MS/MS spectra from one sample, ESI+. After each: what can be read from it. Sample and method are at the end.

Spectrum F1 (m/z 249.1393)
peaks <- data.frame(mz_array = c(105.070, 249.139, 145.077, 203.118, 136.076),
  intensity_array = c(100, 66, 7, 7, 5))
Tentative composition C17H17N2+. RT = 175 s.
Assigned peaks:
  249.139: precursor
  145.077: C9H9N2+
  105.070: C8H9+

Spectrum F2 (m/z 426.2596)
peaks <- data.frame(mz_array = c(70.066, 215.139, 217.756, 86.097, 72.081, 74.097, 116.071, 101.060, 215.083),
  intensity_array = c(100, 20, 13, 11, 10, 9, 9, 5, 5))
By mass alone: 116.071 C5H10NO2+, 101.060 C5H9O2+, 86.097 C5H12N+, 74.097 C4H12N+. RT = 220 s

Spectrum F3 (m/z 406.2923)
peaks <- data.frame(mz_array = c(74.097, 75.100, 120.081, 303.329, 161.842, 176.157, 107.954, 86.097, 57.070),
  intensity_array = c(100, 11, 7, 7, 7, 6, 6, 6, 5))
By mass alone: 120.081 C8H10N+, 57.070 C4H9+. RT = 251 s

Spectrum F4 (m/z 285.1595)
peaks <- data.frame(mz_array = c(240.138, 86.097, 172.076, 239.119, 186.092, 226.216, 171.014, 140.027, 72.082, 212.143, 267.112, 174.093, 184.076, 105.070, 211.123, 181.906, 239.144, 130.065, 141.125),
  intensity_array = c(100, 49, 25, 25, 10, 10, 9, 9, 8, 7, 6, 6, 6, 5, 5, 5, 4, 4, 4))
Tentative composition C17H21N2O2+. RT = 206 s.
Assigned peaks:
  240.138: C16H18NO+ (CH3NO lost)
  239.119: C15H15N2O+ (C2H6O lost)
  212.143: C15H18N+ (C2H3NO2 lost)
  211.123: C14H15N2+ (C3H6O2 lost)
  186.092: C12H12NO+ (C5H9NO lost)
  184.076: C12H10NO+
  174.093: C11H12NO+
  172.076: C11H10NO+
  130.065: C9H8N+
  105.070: C8H9+
  86.097: C5H12N+
  72.082: C4H10N+

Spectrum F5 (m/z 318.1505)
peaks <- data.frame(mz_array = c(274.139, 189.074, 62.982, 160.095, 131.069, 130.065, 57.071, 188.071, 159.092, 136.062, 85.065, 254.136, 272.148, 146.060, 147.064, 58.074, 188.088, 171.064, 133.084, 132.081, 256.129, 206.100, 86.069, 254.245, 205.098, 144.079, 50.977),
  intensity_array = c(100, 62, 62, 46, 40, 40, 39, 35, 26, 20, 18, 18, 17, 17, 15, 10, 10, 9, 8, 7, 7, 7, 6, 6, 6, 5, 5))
By mass alone: 136.062 C5H6N5+, 132.081 C9H10N+, 130.065 C9H8N+, 85.065 C5H9O+. RT = 236 s

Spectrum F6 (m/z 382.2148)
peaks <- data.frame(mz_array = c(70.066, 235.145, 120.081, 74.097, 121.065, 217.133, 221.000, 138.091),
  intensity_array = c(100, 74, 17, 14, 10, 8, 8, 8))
By mass alone: 138.091 C8H12NO+, 121.065 C8H9O+, 120.081 C8H10N+, 74.097 C4H12N+. RT = 121 s

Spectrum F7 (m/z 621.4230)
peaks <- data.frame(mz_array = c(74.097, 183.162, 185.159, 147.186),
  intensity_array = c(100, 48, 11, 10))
By mass alone: 74.097 C4H12N+. Tentative formulas, best first: C33H57N4O7+ (67% of fragment height). RT = 140 s

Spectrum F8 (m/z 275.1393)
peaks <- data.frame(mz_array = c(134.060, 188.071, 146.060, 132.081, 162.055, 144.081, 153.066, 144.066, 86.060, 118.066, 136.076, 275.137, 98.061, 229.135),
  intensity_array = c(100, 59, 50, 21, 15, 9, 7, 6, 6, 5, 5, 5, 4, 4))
[M+H]+ of C15H18N2O3; a weak lead is 3-(1H-indol-3-yl)-2-(2-methylpropanamido)propanoic acid, CC(C)C(=O)NC(Cc1c[nH]c2ccccc12)C(=O)O or something close to it. RT = 77 s.
Assigned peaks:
  275.137: precursor
  229.135: C14H17N2O+ (CH2O2 lost)
  188.071: C11H10NO2+ (C4H9NO lost)
  162.055: C9H8NO2+
  153.066: C7H9N2O2+
  146.060: C9H8NO+
  144.081: C10H10N+
  144.066: C6H10NO3+
  136.076: C8H10NO+
  134.060: C8H8NO+
  132.081: C9H10N+
  118.066: C8H8N+
  98.061: C5H8NO+
  86.060: C4H8NO+

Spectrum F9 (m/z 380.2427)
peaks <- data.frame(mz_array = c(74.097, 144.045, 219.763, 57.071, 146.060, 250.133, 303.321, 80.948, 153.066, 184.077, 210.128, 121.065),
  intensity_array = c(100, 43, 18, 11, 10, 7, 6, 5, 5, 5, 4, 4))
Tentative composition C21H34NO5+. RT = 218 s.
Assigned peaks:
  184.077: C12H10NO+
  146.060: C9H8NO+
  144.045: C9H6NO+
  121.065: C8H9O+
  74.097: C4H12N+
  57.071: C4H9+

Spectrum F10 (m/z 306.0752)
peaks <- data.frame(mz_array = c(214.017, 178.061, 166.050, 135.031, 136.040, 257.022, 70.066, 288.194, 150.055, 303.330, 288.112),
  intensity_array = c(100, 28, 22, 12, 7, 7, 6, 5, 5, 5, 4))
By mass alone: 150.055 C8H8NO2+, 70.066 C4H8N+. Tentative formulas, best first: C10H16N3O6S+ (68% of fragment height). RT = 131 s

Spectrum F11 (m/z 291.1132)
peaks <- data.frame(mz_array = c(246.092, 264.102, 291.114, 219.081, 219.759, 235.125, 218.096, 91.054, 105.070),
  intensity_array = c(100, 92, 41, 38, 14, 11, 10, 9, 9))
Tentative composition C18H15N2O2+. RT = 212 s.
Assigned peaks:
  291.114: precursor
  264.102: C17H14NO2+ (HCN lost)
  246.092: C17H12NO+ (CH3NO lost)
  219.081: C16H11O+ (C2H4N2O lost)
  218.096: C16H12N+ (C2H3NO2 lost)
  105.070: C8H9+
  91.054: C7H7+

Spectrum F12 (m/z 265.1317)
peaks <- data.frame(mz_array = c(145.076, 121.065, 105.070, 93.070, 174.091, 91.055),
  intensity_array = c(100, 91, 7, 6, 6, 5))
By mass alone: 145.076 C9H9N2+, 121.065 C8H9O+, 105.070 C8H9+, 93.070 C7H9+. RT = 133 s

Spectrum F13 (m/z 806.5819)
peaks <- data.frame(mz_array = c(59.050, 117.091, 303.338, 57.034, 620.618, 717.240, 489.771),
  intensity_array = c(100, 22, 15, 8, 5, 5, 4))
By mass alone: 117.091 C6H13O2+, 57.034 C3H5O+. RT = 265 s

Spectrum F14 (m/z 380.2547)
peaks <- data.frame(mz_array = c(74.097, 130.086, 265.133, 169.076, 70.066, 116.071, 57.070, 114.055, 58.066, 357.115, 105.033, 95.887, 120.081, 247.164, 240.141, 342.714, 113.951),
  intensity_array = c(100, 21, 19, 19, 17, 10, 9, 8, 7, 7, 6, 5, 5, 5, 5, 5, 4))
[M+H]+ of C20H33N3O4, probably Celiprolol, CCN(CC)C(=O)Nc1ccc(OCC(O)CNC(C)(C)C)c(C(C)=O)c1. Class: Organooxygen compounds. RT = 156 s.
Assigned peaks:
  169.076: C11H9N2+
  130.086: C6H12NO2+
  120.081: C8H10N+
  116.071: C5H10NO2+
  114.055: C5H8NO2+
  105.033: C7H5O+ benzoyl
  74.097: C4H12N+
  70.066: C4H8N+
  58.066: C3H8N+
  57.070: C4H9+ (*C(C)(C)C)
Ranked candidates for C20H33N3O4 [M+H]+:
  Celiprolol, CCN(CC)C(=O)Nc1ccc(OCC(O)CNC(C)(C)C)c(C(C)=O)c1 (0.84)
  other (0.16)

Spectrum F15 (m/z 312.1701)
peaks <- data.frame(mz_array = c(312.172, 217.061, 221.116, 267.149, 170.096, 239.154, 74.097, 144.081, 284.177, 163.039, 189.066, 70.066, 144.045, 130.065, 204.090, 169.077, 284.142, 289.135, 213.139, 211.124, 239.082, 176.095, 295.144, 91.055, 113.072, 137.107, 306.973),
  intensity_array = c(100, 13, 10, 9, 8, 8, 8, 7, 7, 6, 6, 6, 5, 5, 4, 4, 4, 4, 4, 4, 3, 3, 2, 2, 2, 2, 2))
The ion is C18H22N3O2+. This scan alone may not settle the call. RT = 180 s.
Assigned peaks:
  312.172: precursor
  295.144: C18H19N2O2+ (NH3 lost)
  284.177: C17H22N3O+ (CO lost)
  267.149: C17H19N2O+ (CH3NO lost)
  239.154: C16H19N2+ (C2H3NO2 lost)
  239.082: C14H11N2O2+ (C4H11N lost)
  221.116: C11H15N3O2+•
  213.139: C14H17N2+ (C4H5NO2 lost)
  211.124: C14H15N2+
  204.090: C11H12N2O2+•
  189.066: C10H9N2O2+
  176.095: C10H12N2O+•
  170.096: C12H12N+
  169.077: C11H9N2+
  163.039: C7H5N3O2+•
  144.081: C10H10N+
  144.045: C9H6NO+
  137.107: C8H13N2+
  130.065: C9H8N+
  113.072: C5H9N2O+
  91.055: C7H7+
  74.097: C4H12N+
  70.066: C4H8N+

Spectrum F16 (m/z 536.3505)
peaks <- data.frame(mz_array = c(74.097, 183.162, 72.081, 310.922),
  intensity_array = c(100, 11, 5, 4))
By mass alone: 74.097 C4H12N+, 72.081 C4H10N+. RT = 107 s

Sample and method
Source: Bacillus subtilis
Sample: treatment: asulam
Project: ChemProp2-Xenobiotic Metabolism
Repository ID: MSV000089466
